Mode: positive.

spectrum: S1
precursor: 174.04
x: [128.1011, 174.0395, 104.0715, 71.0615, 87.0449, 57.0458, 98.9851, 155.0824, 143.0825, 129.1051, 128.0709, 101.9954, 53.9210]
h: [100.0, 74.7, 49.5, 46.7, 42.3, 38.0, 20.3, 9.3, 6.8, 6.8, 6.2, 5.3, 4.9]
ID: Fragments with one fitting formula: 87.0449 C4H7O2+. Elutes at 465 s.

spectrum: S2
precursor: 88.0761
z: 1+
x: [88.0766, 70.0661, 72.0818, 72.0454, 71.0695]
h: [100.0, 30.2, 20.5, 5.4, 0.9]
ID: Fragments with one fitting formula: 72.0818 C4H10N+, 72.0454 C3H6NO+, 70.0661 C4H8N+. Often a marker: 70.0661 (proline immonium); isomers are possible. Elutes at 467 s.

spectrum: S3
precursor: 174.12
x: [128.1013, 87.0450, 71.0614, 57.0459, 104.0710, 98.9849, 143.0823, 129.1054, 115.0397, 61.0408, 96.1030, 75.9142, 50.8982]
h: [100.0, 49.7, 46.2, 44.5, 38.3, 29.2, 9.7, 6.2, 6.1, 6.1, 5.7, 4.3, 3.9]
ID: Unassigned. Elutes at 469 s.

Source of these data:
Species: Flavobacterium_sp
MS platform: Q Exactive
Preparation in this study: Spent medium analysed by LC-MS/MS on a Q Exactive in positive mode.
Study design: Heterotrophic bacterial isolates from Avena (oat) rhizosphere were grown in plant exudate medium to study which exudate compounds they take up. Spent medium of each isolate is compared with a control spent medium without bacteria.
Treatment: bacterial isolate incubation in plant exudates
Strain: URHB0058
Material: spent medium
Method: Q Exactive, positive mode, LC-MS/MS
Study: Avena isolates exudates uptake
